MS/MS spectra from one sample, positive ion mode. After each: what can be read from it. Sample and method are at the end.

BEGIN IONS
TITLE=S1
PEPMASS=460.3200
133.085 55 C6H13O3+
138.919 61
146.102 58
147.116 67 C11H15+
177.116 61
195.122 55 C8H19O5+
292.233 61
363.309 999 C20H43O5+ (loss of C2H4NNaO2)
364.314 180
365.318 88
369.155 64
371.152 52
380.345 94
425.340 55
439.186 46
441.322 76
END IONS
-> Tentative composition C22H47NNaO7+. Another ion of the same compound would help confirm this. Confidence 0.83. Eluted at 6.3 min.

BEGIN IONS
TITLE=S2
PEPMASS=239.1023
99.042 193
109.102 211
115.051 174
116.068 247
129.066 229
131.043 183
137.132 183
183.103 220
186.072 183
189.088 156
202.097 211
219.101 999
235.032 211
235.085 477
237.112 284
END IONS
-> Tentative composition C11H15N2O4+. A better scan would help confirm this. Eluted at 2.7 min.

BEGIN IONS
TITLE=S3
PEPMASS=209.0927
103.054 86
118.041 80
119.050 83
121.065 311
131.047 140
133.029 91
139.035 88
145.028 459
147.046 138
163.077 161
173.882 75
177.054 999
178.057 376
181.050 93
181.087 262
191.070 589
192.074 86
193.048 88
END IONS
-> Tentative composition C10H13N2O3+. A better scan would help confirm this. Eluted at 3.0 min.

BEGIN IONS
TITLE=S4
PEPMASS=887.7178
101.092 85
115.111 283 C7H15O+
116.118 81
132.112 75
147.113 68
173.154 999 C10H21O2+
189.150 85
231.194 264 C13H27O3+
232.193 146
233.176 75 C12H25O4+
289.242 85
291.216 101 C15H31O5+
305.225 78 C23H29+
347.278 117 C19H39O5+
405.330 140 C26H45O3+
425.316 91 C32H41+
485.249 91
487.237 72
END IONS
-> Tentative composition C58H95O6+. Another ion of the same compound would help confirm this. Confidence 0.53. Eluted at 7.9 min.

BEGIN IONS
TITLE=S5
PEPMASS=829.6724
115.112 235 C7H15O+
117.092 73 C6H13O2+
135.081 67 C9H11O+
160.141 67
173.153 999 C10H21O2+
174.156 95
177.114 62
190.151 62
231.195 383 C13H27O3+
232.204 62
249.214 84
347.285 81
348.279 59
349.261 104
365.299 76 C23H41O3+
455.800 64
484.372 62
541.405 81 C38H53O2+
END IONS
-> Tentative composition C55H89O5+. Eluted at 7.7 min.

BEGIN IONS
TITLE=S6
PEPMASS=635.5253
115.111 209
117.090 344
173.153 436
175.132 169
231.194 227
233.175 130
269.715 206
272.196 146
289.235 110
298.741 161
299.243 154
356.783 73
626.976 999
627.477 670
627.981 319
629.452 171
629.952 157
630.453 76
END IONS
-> Tentative composition C39H71O6+. A better scan would help confirm this. Eluted at 9.0 min.

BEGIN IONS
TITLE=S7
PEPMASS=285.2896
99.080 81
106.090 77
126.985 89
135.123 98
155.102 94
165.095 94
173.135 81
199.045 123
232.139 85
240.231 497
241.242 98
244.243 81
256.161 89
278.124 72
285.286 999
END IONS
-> Tentative composition C17H37N2O+. A better scan would help confirm this. Eluted at 4.6 min.

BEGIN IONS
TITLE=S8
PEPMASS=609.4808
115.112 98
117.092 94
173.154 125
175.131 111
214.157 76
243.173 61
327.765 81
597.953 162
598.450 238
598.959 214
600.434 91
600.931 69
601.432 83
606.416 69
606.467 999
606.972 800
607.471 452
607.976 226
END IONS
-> Tentative composition C35H65N2O6+. Another ion of the same compound would help confirm this. Eluted at 8.8 min.

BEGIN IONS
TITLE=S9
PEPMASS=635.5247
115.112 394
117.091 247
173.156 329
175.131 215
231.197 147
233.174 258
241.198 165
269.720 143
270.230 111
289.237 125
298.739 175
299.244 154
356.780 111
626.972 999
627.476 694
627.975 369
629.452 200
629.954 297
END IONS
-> Tentative composition C39H71O6+. A better scan would help confirm this. Eluted at 9.0 min.

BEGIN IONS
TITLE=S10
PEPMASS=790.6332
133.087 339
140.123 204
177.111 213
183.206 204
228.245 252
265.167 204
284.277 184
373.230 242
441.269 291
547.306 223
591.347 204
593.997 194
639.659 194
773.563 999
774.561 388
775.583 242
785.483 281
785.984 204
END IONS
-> Tentative composition C44H89NO8P+. Eluted at 6.7 min.

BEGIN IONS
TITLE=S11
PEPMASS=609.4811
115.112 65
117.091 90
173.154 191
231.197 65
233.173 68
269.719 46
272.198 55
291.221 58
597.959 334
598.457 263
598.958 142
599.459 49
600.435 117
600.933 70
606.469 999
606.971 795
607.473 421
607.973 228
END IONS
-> Tentative composition C35H65N2O6+. Another ion of the same compound would help confirm this. Eluted at 8.8 min.

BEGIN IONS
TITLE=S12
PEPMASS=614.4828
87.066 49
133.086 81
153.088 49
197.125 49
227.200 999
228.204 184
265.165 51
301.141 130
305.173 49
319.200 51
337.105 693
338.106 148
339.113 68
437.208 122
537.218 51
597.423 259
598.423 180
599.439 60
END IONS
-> Tentative composition C31H68NO10+. Eluted at 6.3 min.

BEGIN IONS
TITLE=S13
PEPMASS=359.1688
105.033 402 C7H5O+
106.037 87
107.051 108
117.069 108 C9H9+
130.082 83
135.084 95
149.060 133 C9H9O2+
149.936 87
151.104 104
161.093 87
163.075 999 C10H11O2+
164.077 153
191.107 274 C12H15O2+
192.104 79
218.114 79
341.245 83
END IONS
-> Tentative composition C17H27O8+. Another ion of the same compound would help confirm this. Confidence 0.73. Eluted at 5.5 min.

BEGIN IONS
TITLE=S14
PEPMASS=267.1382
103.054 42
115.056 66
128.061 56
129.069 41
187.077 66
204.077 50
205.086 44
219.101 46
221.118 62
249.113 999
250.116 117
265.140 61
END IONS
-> Likely metal adduct ion. Confidence 0.64. Eluted at 2.7 min.

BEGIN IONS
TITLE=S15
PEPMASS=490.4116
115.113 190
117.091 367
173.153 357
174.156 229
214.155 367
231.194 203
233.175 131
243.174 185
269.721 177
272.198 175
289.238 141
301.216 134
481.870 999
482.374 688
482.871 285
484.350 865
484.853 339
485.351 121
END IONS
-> Tentative composition C27H56NO6+. A better scan would help confirm this. Some main peaks are unassigned, so the spectrum may be mixed. Eluted at 8.1 min.

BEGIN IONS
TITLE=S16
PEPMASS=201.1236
96.958 74
101.059 418 C5H9O2+
102.064 123
111.044 999 C6H7O2+ (loss of C3H10N2O)
112.045 123
119.082 68 C4H11N2O2+ (loss of C5H6O)
128.950 200
129.054 627 C6H9O3+ (loss of C3H8N2)
137.099 74
141.024 68
141.043 71
147.064 126
160.973 71
162.003 68
165.090 74
183.098 86
190.107 83
199.065 68
END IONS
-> Tentative composition C9H17N2O3+. Confidence 0.53. Eluted at 3.4 min.

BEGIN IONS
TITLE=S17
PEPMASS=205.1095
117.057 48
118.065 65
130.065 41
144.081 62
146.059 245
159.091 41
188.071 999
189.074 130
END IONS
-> Probably not a sample metabolite as such: calcium adduct ion, CaC6H19N3O2+. A better scan would help confirm this. Confidence 0.50. Eluted at 1.1 min.

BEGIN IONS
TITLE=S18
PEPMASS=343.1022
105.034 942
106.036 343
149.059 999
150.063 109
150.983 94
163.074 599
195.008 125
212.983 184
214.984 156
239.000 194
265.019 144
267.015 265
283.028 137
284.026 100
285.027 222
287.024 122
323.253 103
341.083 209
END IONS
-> Probably not a sample metabolite as such: calcium adduct ion, CaC18H23O2S+. Confidence 0.55. Eluted at 5.4 min.

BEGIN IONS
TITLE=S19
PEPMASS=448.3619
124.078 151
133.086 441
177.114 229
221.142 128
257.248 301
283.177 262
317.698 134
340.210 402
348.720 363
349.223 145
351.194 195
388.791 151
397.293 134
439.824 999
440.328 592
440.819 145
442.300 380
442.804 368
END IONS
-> Tentative composition C24H50NO6+. Another ion of the same compound would help confirm this. Some main peaks are unassigned, so the spectrum may be mixed. Eluted at 6.7 min.

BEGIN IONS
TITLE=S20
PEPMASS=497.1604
109.027 49 C6H5O2+
123.042 72 C7H7O2+
127.041 47
138.040 45
140.048 74
150.082 63
153.058 69
167.068 72 C9H11O3+
181.049 999 C9H9O4+
182.053 88
199.061 155 C9H11O5+
267.155 114 C15H23O4+
285.119 47 C10H21O9+
325.091 170 C15H17O8+
326.095 59
343.104 413 C15H19O9+
344.112 106
348.017 49
END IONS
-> Likely formula C23H28O12 ([M+H]+, ion C23H29O12+). A better scan would help confirm this. Confidence 0.84. Eluted at 2.9 min.

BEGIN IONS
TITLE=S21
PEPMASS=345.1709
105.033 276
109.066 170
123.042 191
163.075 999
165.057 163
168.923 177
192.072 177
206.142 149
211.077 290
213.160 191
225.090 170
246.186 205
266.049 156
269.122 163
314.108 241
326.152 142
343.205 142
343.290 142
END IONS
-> Tentative composition C20H25O5+. Eluted at 2.7 min.

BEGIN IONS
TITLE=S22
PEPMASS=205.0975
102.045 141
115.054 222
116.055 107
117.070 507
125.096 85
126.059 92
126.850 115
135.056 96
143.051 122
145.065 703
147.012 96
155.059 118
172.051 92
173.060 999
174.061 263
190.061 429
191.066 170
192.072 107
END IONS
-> Likely formula C11H12N2O2 ([M+H]+, ion C11H13N2O2+). Eluted at 3.1 min.

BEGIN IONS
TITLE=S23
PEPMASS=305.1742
94.041 127
122.036 160
126.034 103
137.059 999 C8H9O2+
138.063 174
139.037 94 C7H7O3+
144.088 136
152.061 108
181.075 94
182.073 99
203.022 99
223.084 99
229.092 131
240.976 117
263.090 99
273.111 117
289.070 94
302.193 99
END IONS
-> Tentative composition C18H25O4+. A better scan would help confirm this. Confidence 0.78. Eluted at 2.1 min.

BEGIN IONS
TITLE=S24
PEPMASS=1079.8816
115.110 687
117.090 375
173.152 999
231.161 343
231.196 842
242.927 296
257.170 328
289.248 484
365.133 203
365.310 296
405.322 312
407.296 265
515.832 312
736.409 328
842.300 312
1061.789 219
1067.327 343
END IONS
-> Tentative composition C71H116NO6+. What was isolated is the M+1 isotope of that ion. Confidence 0.66. Eluted at 8.5 min.

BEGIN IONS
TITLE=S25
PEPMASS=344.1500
105.033 296 C7H5O+
155.107 146 C9H15O2+
163.029 120
163.075 999 C10H11O2+
164.082 123
181.061 157
193.024 82
193.149 82
225.830 82
227.193 94
237.100 90
240.234 333
242.237 142
251.081 135
254.248 254
273.062 138
291.211 86
334.666 86
END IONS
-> Tentative composition C19H22NO5+. Confidence 0.54. Eluted at 4.8 min.

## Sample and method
Species: Homo sapiens
MS platform: maXis
Study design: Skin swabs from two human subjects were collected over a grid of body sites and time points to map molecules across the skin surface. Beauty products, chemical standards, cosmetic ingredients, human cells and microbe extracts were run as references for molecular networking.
This injection: material: skin swab
Data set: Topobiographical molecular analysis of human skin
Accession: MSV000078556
